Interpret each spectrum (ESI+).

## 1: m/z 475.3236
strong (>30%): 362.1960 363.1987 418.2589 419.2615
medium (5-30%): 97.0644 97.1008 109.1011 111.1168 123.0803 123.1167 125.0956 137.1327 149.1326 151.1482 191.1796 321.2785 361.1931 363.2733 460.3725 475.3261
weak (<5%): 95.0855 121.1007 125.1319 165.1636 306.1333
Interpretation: Neutral losses: C4H8 to 419.2615. Low-mass fragments fit 151.1482 C11H19+, 149.1326 C11H17+, 137.1327 C10H17+, 123.1167 C9H15+, 123.0803 C8H11O+, 111.1168 C8H15+, 109.1011 C8H13+, 97.1008 C7H13+. RT = 34.5 min

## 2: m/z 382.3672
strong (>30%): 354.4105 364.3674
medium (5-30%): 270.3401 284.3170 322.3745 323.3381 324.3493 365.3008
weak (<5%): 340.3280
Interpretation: Tentative composition C24H48NO2+. Much of the strong signal is not assigned to this ion. RT = 34.7 min

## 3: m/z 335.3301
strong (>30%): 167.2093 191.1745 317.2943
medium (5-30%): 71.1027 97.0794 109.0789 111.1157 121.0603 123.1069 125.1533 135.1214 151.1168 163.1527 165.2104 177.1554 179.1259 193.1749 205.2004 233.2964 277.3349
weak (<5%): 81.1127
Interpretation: Composition C23H43O+; not identified further. A better scan would help confirm this. Much of the strong signal is not assigned to this ion. RT = 34.7 min

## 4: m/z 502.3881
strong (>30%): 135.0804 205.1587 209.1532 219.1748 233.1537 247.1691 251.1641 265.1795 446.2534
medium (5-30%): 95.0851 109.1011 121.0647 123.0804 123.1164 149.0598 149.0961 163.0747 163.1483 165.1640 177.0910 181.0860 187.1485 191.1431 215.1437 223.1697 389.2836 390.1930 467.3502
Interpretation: Neutral losses: H2O + NH3 to 467.3502. Formula candidates: C31H52NO4+, score 0.89. Under C31H52NO4+: peaks explained: 467.3502 C31H47O3+, 389.2836 C28H37O+, 265.1795 C16H25O3+, 251.1641 C15H23O3+, 247.1691 C16H23O2+, 233.1537 C15H21O2+, 223.1697 C14H23O2+, 219.1748 C15H23O+, 215.1437 C15H19O+, 209.1532 C13H21O2+, 205.1587 C14H21O+, 191.1431 C13H19O+, 187.1485 C14H19+, 181.0860 C10H13O3+, 177.0910 C11H13O2+, 165.1640 C12H21+, 163.1483 C12H19+, 163.0747 C10H11O2+, 149.0961 C10H13O+, 149.0598 C9H9O2+, 135.0804 C9H11O+, 123.1164 C9H15+, 123.0804 C8H11O+, 121.0647 C8H9O+, 109.1011 C8H13+, 95.0851 C7H11+. RT = 34.9 min

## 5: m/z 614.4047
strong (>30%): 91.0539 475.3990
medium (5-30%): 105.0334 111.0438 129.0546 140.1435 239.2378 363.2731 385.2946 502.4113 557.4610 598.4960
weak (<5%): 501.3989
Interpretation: Tentative composition C36H56NO7+. RT = 34.9 min.
Peaks:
- 91.0539 C7H7+
- 105.0334 C7H5O+
- 111.0438 C6H7O2+
- 129.0546 C6H9O3+
- 239.2378 C16H31O+
- 363.2731 C19H39O6+
- 385.2946 C22H41O5+
Chance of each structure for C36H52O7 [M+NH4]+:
- CC(C)CCCCCCCCCCCCC(=O)OCC(O)C1OC(c2ccccc2)OC2COC(c3ccccc3)OC21, p=0.07
- CCCCCCCCCCCCCCCC(=O)OCC(O)C1OC(c2ccccc2)OC2COC(c3ccccc3)OC21, p=0.05
- none of these, p=0.88

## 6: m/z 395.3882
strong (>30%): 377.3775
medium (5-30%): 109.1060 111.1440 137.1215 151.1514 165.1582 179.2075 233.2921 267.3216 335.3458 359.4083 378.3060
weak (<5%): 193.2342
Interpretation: Ion C26H51O2+, likely [M+H]+ of C26H50O2; structure open. RT = 35.0 min.
Peaks:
- 377.3775 C26H49O+

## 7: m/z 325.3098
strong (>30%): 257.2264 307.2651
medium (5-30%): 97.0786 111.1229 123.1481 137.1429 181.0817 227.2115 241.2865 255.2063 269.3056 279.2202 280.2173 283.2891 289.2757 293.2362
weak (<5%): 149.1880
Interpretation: Tentative composition C21H41O2+. A better scan would help confirm this. Much of the strong signal is not assigned to this ion. RT = 35.3 min

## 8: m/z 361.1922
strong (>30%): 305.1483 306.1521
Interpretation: Tentative composition C20H26FN2O3+. RT = 35.4 min.
Peaks:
- 306.1521 C20H19FN2+•
Chance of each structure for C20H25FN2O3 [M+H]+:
- Flobetapir, CNc1ccc(C=Cc2ccc(OCCOCCOCCF)nc2)cc1, p=0.30
- none of these, p=0.70

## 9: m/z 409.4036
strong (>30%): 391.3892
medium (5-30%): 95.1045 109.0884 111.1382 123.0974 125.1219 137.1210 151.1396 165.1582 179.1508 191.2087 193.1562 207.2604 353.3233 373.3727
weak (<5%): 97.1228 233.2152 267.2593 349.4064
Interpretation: Composition C27H53O2+; not identified further. A better scan would help confirm this. RT = 35.4 min

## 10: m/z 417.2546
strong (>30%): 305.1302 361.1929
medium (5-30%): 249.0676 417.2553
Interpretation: Ion C25H38O3P+, likely [M+H]+ of C25H37O3P; structure open. RT = 35.5 min.
Peaks:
- 249.0676 C13H14O3P+
- 305.1302 C17H22O3P+
- 361.1929 C21H30O3P+
- 417.2553 C25H38O3P+ precursor
Chance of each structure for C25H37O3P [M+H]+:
- CC(C)(C)c1ccc(OP(C)(=O)Oc2ccc(C(C)(C)C)cc2C(C)(C)C)cc1 (in silico), p=0.08
- Cc1ccc(OP(O)Oc2ccc(C(C)(C)C)cc2C(C)(C)C)c(C(C)(C)C)c1, p=0.05
- Cc1cc(C(C)(C)C)ccc1OP(O)Oc1ccc(C(C)(C)C)cc1C(C)(C)C, p=0.04
- none of these, p=0.83

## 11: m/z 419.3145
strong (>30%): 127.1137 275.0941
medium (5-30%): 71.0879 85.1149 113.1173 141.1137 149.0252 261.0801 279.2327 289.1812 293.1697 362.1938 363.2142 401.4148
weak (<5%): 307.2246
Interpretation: Ion C26H43O4+, likely [M+H]+ of C26H42O4; structure open. Much of the strong signal is not assigned to this ion. RT = 35.8 min

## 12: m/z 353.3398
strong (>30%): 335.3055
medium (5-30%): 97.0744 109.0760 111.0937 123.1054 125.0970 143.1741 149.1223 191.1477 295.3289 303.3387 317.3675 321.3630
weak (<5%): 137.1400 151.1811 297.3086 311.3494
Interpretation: Composition C23H45O2+; not identified further. A better scan would help confirm this. Much of the strong signal is not assigned to this ion. RT = 36.0 min

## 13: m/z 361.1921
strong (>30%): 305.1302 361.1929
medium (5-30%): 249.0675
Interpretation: Ion C21H30O3P+, likely [M+H]+ of C21H29O3P; structure open. RT = 36.1 min.
Peaks:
- 249.0675 C13H14O3P+
- 305.1302 C17H22O3P+
- 361.1929 C21H30O3P+ precursor
Chance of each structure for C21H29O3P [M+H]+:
- CC(C)(C)c1ccc(OP(C)(=O)Oc2ccc(C(C)(C)C)cc2)cc1, p=0.20
- CC(C)(C)c1ccccc1OP(C)(=O)Oc1ccccc1C(C)(C)C (in silico), p=0.04
- none of these, p=0.76

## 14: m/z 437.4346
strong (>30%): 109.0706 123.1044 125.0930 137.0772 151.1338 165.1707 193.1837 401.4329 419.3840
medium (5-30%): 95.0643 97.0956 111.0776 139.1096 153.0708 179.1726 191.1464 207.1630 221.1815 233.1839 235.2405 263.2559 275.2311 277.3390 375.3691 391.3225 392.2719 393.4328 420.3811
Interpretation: Composition C29H57O2+; not identified further. A better scan would help confirm this. Much of the strong signal is not assigned to this ion. RT = 36.2 min

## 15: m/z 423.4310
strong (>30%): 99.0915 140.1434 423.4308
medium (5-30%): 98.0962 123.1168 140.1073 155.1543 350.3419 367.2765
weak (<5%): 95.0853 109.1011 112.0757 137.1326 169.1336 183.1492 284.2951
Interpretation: [M+H]+ of C27H54N2O; a weak lead is N-(2,2,6,6-tetramethylpiperidin-4-yl)octadecanamide, CCCCCCCCCCCCCCCCCC(=O)NC1CC(C)(C)NC(C)(C)C1 or something close to it. RT = 36.2 min.
Peaks:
- 95.0853 C7H11+
- 98.0962 C6H12N+
- 99.0915 C5H11N2+
- 109.1011 C8H13+
- 112.0757 C6H10NO+
- 123.1168 C9H15+
- 137.1326 C10H17+
- 140.1073 C8H14NO+
- 140.1434 C9H18N+
- 155.1543 C9H19N2+
- 169.1336 C9H17N2O+
- 183.1492 C10H19N2O+
- 284.2951 C18H38NO+
- 350.3419 C23H44NO+
- 423.4308 C27H55N2O+ precursor
Chance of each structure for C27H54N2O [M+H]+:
- N-(2,2,6,6-tetramethylpiperidin-4-yl)octadecanamide, CCCCCCCCCCCCCCCCCC(=O)NC1CC(C)(C)NC(C)(C)C1, p=0.65
- none of these, p=0.35

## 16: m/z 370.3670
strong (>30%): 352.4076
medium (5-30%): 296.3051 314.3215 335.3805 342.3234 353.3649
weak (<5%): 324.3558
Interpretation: Tentative composition C23H48NO2+. A better scan would help confirm this. Much of the strong signal is not assigned to this ion. RT = 36.4 min

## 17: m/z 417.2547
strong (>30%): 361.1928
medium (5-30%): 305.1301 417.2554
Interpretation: Ion C25H38O3P+, likely [M+H]+ of C25H37O3P; structure open. A better scan would help confirm this. RT = 36.5 min.
Peaks:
- 305.1301 C17H22O3P+
- 361.1928 C21H30O3P+
- 417.2554 C25H38O3P+ precursor
Chance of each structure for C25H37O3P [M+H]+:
- CC(C)(C)c1ccc(OP(C)(=O)Oc2ccc(C(C)(C)C)cc2C(C)(C)C)cc1 (in silico), p=0.06
- Cc1ccc(OP(O)Oc2ccc(C(C)(C)C)cc2C(C)(C)C)c(C(C)(C)C)c1, p=0.04
- Cc1cc(C(C)(C)C)ccc1OP(O)Oc1ccc(C(C)(C)C)cc1C(C)(C)C, p=0.03
- none of these, p=0.87

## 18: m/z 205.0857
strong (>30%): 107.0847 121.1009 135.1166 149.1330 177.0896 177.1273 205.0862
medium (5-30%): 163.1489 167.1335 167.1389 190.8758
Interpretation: Low-mass fragments fit 107.0847 C8H11+. RT = 36.5 min

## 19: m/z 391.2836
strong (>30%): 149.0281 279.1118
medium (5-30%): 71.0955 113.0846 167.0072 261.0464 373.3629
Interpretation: Tentative composition C24H39O4+. Much of the strong signal is not assigned to this ion. RT = 36.5 min

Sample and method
Organism or sample type: Homo sapiens
Instrument: LTQ Orbitrap Velos
Preparation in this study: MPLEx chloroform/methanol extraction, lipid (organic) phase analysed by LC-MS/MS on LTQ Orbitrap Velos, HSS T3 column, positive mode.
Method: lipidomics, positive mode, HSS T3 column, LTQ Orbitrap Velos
Time: 24 h
Material: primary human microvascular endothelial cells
Extract: MPLEx chloroform phase (lipids)
Treatment: icMERS-CoV infection
Title: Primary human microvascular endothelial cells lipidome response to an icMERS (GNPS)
